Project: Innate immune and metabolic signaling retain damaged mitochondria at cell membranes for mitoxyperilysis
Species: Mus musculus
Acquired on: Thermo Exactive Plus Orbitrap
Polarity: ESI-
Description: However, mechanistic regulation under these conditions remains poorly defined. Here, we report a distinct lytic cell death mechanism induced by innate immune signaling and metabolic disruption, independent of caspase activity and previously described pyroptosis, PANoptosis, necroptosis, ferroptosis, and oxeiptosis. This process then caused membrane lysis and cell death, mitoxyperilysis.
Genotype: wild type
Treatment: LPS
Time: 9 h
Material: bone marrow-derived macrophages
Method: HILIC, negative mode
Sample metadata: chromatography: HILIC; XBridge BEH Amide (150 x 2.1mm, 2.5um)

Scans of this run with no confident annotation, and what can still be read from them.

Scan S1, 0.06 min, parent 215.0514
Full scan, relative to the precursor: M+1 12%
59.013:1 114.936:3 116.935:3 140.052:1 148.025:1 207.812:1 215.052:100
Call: Reads as inorganic or metal-containing ion. Estimated probability 0.80.

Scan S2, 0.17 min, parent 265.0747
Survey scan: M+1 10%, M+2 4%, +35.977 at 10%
59.013:100[C2H3O2-] 85.029:5[C4H5O2-] 96.960:52[HO4S-] 99.878:3 136.864:4
Call: C10H17O6S-; most likely C10H18O6S as [M-H]-. No structure assigned. This scan alone may not settle the call. Estimated probability 0.77.

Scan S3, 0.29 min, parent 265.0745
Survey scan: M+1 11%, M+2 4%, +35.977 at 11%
59.013:100[C2H3O2-] 71.083:3 73.963:3 75.886:3 85.029:4[C4H5O2-] 96.960:44[HO4S-] 140.897:4 156.908:4 202.826:4 241.280:5 249.275:5
Call: C10H17O6S-; most likely C10H18O6S as [M-H]-. No structure assigned. This scan alone may not settle the call. Estimated probability 0.77.

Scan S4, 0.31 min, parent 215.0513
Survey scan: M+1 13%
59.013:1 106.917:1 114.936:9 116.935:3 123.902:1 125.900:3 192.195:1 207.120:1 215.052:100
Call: Reads as inorganic or metal-containing ion. Estimated probability 0.80.

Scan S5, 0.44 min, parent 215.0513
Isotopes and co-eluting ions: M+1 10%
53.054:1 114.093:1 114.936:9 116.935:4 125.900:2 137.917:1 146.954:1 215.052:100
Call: Reads as inorganic or metal-containing ion. Estimated probability 0.80.

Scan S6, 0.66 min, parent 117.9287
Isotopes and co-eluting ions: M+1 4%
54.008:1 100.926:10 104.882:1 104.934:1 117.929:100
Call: Reads as inorganic or metal-containing ion. Estimated probability 0.65.

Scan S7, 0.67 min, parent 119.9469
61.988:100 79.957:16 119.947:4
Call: Reads as inorganic or metal-containing ion. Estimated probability 0.65.

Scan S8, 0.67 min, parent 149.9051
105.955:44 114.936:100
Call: Reads as inorganic or metal-containing ion. Estimated probability 0.65.

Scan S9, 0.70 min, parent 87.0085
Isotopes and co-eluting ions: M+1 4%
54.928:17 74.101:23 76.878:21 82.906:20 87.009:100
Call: Reads as inorganic or metal-containing ion. Estimated probability 0.65.

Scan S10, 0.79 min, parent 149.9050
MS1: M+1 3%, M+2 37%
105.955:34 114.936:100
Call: Reads as inorganic or metal-containing ion. Estimated probability 0.65.

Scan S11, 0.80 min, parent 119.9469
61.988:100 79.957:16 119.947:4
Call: Reads as inorganic or metal-containing ion. Estimated probability 0.65.

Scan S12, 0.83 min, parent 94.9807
50.969:1 56.012:1 70.929:1 76.970:6[CHO2S-] 79.957:27 88.053:1 94.981:100[CH3O3S- precursor]
Call: Tentatively Methanesulfonic acid, CS(=O)(=O)O (CH4O3S, [M-H]-). Estimated probability 0.67.
Possible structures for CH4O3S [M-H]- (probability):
0.67 Methanesulfonic acid, CS(=O)(=O)O
0.03 O=[SH](O)=CO
0.30 something else

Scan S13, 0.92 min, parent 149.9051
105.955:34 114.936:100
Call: Reads as inorganic or metal-containing ion. Estimated probability 0.65.

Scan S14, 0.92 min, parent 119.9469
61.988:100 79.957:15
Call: Reads as inorganic or metal-containing ion. Estimated probability 0.65.

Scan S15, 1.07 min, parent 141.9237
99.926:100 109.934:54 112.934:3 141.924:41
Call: Reads as inorganic or metal-containing ion. Estimated probability 0.65.

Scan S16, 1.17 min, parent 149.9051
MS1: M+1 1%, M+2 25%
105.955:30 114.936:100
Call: Reads as inorganic or metal-containing ion. Estimated probability 0.65.

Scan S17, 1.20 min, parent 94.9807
76.970:1[CHO2S-] 79.957:26 94.981:100[CH3O3S- precursor]
Call: Tentatively Methanesulfonic acid, CS(=O)(=O)O or a related isomer (CH4O3S, [M-H]-). Estimated probability 0.51.
Possible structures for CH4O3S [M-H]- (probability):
0.48 Methanesulfonic acid, CS(=O)(=O)O
0.52 something else

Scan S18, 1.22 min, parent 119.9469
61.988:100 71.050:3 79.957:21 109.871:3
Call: Reads as inorganic or metal-containing ion. Estimated probability 0.65.

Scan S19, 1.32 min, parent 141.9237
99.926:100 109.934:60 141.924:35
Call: Reads as inorganic or metal-containing ion. Estimated probability 0.65.

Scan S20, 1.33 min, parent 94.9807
63.012:2 76.970:3[CHO2S-] 79.957:26 94.981:100[CH3O3S- precursor]
Call: Tentatively Methanesulfonic acid, CS(=O)(=O)O (CH4O3S, [M-H]-). Estimated probability 0.51.
Possible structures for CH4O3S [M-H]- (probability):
0.51 Methanesulfonic acid, CS(=O)(=O)O
0.07 methanesulfinoperoxoic acid, CS(=O)OO
0.04 3-hydroxy-3-methyldioxathiirane, CS1(O)OO1
0.38 something else

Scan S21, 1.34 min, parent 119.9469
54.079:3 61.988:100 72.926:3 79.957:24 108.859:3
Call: Reads as inorganic or metal-containing ion. Estimated probability 0.65.

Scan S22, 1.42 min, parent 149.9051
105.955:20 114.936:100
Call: Reads as inorganic or metal-containing ion. Estimated probability 0.65.
